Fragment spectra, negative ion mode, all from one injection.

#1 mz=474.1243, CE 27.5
474.1251[100] = C19H24NO13- (precursor)
444.1145[1]
331.0669[3] = C13H15O10-
313.0561[12] = C13H13O9-
179.0350[5] = C9H7O4-
169.0141[8] = C7H5O5-
168.0063[50] = C7H4O5-•
167.0352[2]
161.0245[3] = C9H5O3-
160.0616[5] = C6H10NO4-
151.0039[3]
149.9958[27]
137.0244[6] = C7H5O3-
135.0452[7] = C8H7O2-
133.0293[1]
130.0511[7] = C5H8NO3-
126.0277[1]
125.0244[48] = C6H5O3-
124.0166[18] = C6H4O3-•
123.0451[1]
123.0089[8]
118.0512[1]
112.0403[1]
109.0294[2]
107.0139[1]
97.0293[2] = C5H5O2-
95.0138[1]
88.0404[15] = C3H6NO2-
84.0455[3] = C4H6NO-
83.0139[1]
69.0345[2]
ID: Likely formula C19H25NO13 ([M-H]-, ion C19H24NO13-). Confidence 0.82.

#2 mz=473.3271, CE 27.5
473.3268[100] = C29H45O5- (precursor)
455.3158[1]
407.2937[1]
395.2959[2] = C27H39O2- (C2H6O3 lost)
365.2838[1]
ID: Likely formula C29H46O5 ([M-H]-, ion C29H45O5-). Confidence 0.76.

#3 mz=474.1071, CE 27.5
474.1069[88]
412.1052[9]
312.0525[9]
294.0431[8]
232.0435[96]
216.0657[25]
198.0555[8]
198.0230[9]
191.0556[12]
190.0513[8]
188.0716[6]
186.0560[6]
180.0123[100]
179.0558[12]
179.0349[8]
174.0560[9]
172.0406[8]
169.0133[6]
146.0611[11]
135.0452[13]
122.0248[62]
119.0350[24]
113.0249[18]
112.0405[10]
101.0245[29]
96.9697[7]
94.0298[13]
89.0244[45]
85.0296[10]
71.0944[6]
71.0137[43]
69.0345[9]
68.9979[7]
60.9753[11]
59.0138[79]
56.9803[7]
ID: Small ions: 113.0249 C5H5O3-, 112.0405 C5H6NO2-, 101.0245 C4H5O3-, 94.0298 C5H4NO-, 89.0244 C3H5O3-, 85.0296 C4H5O2-, 71.0137 C3H3O2-, 69.0345 C4H5O-, 59.0138 C2H3O2-. Commonly read as 113.0249 (hexuronic acid or hexose fragment), 89.0244 (lactate), though other structures fit.

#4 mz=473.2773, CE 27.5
471.3389[19]
458.9353[11]
426.0557[12]
411.3272[24]
393.3282[11]
352.8527[11]
293.2120[100] = C18H29O3-
200.1301[11]
195.1379[14]
179.0553[21]
174.8145[11]
113.0240[16] = C5H5O3-
101.0243[18] = C4H5O3-
89.0243[90] = C3H5O3-
71.0139[66] = C3H3O2-
61.9883[11]
59.0137[70] = C2H3O2-
ID: Tentative composition C24H41O9-. Confidence 0.89.

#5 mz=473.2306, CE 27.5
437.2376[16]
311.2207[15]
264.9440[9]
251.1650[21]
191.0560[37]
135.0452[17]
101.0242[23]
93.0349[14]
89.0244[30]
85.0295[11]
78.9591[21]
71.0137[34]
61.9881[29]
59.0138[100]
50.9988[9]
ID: Small ions: 101.0242 C4H5O3-, 93.0349 C6H5O-, 89.0244 C3H5O3-, 85.0295 C4H5O2-, 71.0137 C3H3O2-, 59.0138 C2H3O2-. Commonly read as 89.0244 (lactate), though other structures fit.

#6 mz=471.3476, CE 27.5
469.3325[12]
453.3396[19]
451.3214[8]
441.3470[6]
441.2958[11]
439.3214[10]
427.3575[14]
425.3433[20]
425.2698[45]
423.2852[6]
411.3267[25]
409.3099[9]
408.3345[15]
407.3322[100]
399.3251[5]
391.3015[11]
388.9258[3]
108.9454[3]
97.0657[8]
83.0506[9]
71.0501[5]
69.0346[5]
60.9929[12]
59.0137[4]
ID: Mass differences fit CO2 to 427.3575, CH2O2 to 425.3433, C2H4O2 to 411.3267, CH2O2 + H2O to 407.3322. Small ions: 97.0657 C6H9O-, 83.0506 C5H7O-.

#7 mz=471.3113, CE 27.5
471.3111[100] = C29H43O5- (precursor)
469.3327[1]
453.3396[1]
427.2853[3] = C27H39O4- (C2H4O lost)
423.2934[1]
407.2939[1]
377.2856[1] = C27H37O- (C2H6O4 lost)
ID: Tentative composition C29H43O5-. Confidence 0.87.
Ranked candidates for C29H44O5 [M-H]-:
  0.12 CCCCOC(=O)CCCC=CCC1C(O)CC(O)C1C=CC(O)CCCCc1ccccc1
  0.03 CCCC(CCCC1CC(=O)C=C2CCC3C(CCC4(C)C3CCC4(O)C(C)=O)C21C)C(=O)O
  0.85 not listed

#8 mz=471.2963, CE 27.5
406.7225[5]
379.3582[5]
304.2808[4]
277.2169[100] = C18H29O2-
266.8099[4]
240.2940[5]
152.9956[4]
78.9590[6]
59.0137[7] = C2H3O2-
52.9860[4]
ID: Tentative composition C25H43O8-. Confidence 0.87.
Ranked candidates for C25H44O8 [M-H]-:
  0.46 Cordyglycoside A, CCCCCCCC(C=CC=CCCCCCC(=O)O)OC1OC(CO)C(OC)C(O)C1O
  0.54 not listed

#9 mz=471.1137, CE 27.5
471.1119[45] = C20H23O13- (precursor)
427.1240[13] = C19H23O11- (CO2 lost)
331.0672[9] = C13H15O10-
323.0199[6]
319.1028[33]
309.1191[20]
287.0775[7] = C12H15O8-
279.1443[7]
259.0818[21]
229.0720[8] = C10H13O6-
191.0562[21] = C7H11O6-
179.0349[24] = C9H7O4-
169.0142[100] = C7H5O5-
168.0064[10]
161.0244[77] = C9H5O3-
157.0504[32] = C7H9O4-
153.0189[7] = C7H5O4-
137.0607[17] = C8H9O2-
135.0452[31] = C8H7O2-
133.0296[25] = C8H5O2-
127.0763[7] = C7H11O2-
125.0245[98] = C6H5O3-
124.0165[6]
123.0088[14]
113.0609[30] = C6H9O2-
113.0244[7] = C5H5O3-
109.0295[10] = C6H5O2-
107.0138[7]
101.0245[10] = C4H5O3-
96.9695[14]
95.0500[6] = C6H7O-
89.0243[7] = C3H5O3-
85.0294[6] = C4H5O2-
78.9589[6]
71.0139[14] = C3H3O2-
59.0138[21] = C2H3O2-
ID: Tentative composition C20H23O13-. Confidence 0.61.

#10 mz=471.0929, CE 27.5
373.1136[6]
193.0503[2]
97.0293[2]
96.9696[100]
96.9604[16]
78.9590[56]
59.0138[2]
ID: Formula candidates: C18H20ClN4O9- 0.12.

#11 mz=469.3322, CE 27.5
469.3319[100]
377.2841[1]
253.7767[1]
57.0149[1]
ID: Composition C30H45O4-; not identified further.

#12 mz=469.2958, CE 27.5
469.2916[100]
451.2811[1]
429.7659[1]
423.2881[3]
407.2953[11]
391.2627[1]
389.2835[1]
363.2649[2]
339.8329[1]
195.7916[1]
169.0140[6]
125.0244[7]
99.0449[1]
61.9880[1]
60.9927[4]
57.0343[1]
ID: Small ions: 125.0244 C6H5O3-, 57.0343 C3H5O-.

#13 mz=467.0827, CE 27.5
467.0835[5] = C20H19O13- (precursor)
293.1027[3]
275.0922[5] = C15H15O5-
257.0823[3]
249.1128[6]
231.1022[5] = C14H15O3-
205.0866[4] = C12H13O3-
203.0710[2]
192.0597[4]
191.0559[100] = C7H11O6-
187.0763[5] = C12H11O2-
177.0919[5] = C11H13O2-
176.0478[3]
173.0454[11] = C7H9O5-
168.0063[5]
153.0190[2]
125.0245[4]
111.0451[6] = C6H7O2-
109.0293[2]
93.0345[26] = C6H5O-
87.0087[6] = C3H3O3-
85.0294[9] = C4H5O2-
72.9930[2]
71.0137[2]
67.0189[3]
ID: Tentative composition C20H19O13-. Confidence 0.57.

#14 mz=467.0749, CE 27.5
450.1499[4]
449.1454[45]
431.0957[10]
293.1034[11] = C15H17O6-
285.0407[7] = C15H9O6-
284.0325[6]
275.0925[5] = C15H15O5-
257.0807[5]
255.0300[7]
231.1031[3]
192.0587[2]
191.0560[79] = C7H11O6-
179.0348[6] = C9H7O4-
178.0268[12] = C9H6O4-•
177.0185[5]
173.0454[65] = C7H9O5-
161.0243[3]
160.0163[3]
155.0349[4] = C7H7O4-
137.0245[10] = C7H5O3-
135.0454[13] = C8H7O2-
134.0373[22] = C8H6O2-•
133.0295[7] = C8H5O2-
129.0195[3]
111.0452[14] = C6H7O2-
109.0295[3]
94.0377[2]
93.0346[100] = C6H5O-
87.0088[20] = C3H3O3-
85.0294[7] = C4H5O2-
81.0346[4]
71.0138[7] = C3H3O2-
69.0346[4]
67.0189[13] = C4H3O-
60.9930[6] = CHO3-
59.0137[3]
ID: Tentative composition C21H20ClO10-. Confidence 0.86.

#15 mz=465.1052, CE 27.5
465.1047[73] = C21H21O12- (precursor)
447.0914[8]
437.1087[19] = C20H21O11- (CO lost)
303.0507[11] = C15H11O7-
285.0401[26] = C15H9O6-
275.0557[8] = C14H11O6-
259.0607[12]
217.0505[11] = C12H9O4-
193.0500[4]
191.0560[24] = C7H11O6-
189.0557[5] = C11H9O3-
178.9986[6]
175.0400[7] = C10H7O3-
169.0141[7] = C7H5O5-
153.0197[6] = C7H5O4-
152.0115[15] = C7H4O4-•
151.0396[5] = C8H7O3-
151.0035[10]
150.0321[4]
149.0455[4] = C5H9O5-
149.0249[5] = C8H5O3-
137.0246[4]
125.0244[100] = C6H5O3-
124.0167[8]
123.0089[5]
109.0294[8] = C6H5O2-
107.0138[4]
101.0245[5] = C4H5O3-
95.0139[4] = C5H3O2-
93.0347[4] = C6H5O-
89.0244[10] = C3H5O3-
85.0294[4] = C4H5O2-
83.0138[4] = C4H3O2-
71.0139[9] = C3H3O2-
59.0138[13] = C2H3O2-
57.0345[12] = C3H5O-
ID: Likely O=C1c2c(O)cc(O)cc2OC(c2ccc(O)c(OC3OC(CO)C(O)C(O)C3O)c2)C1O or a close isomer (C21H22O12, [M-H]-). Confidence 0.70.

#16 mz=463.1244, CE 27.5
301.0347[7]
300.0272[7]
271.0610[22] = C15H11O5-
271.0252[4]
227.0712[5] = C14H11O3-
199.0765[2]
192.0595[3]
191.0560[100] = C7H11O6-
151.0037[2]
127.0400[2]
93.0345[4]
87.0087[2]
85.0295[10] = C4H5O2-
59.0138[2]
ID: Tentative composition C22H23O11-. Confidence 0.77.

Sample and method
Organism listed for the study: Nyssa sinensis
Acquired on: Q Exactive
Data set: Reference metabolome of Nyssa sinensis, several tissues, redundant spectra removed
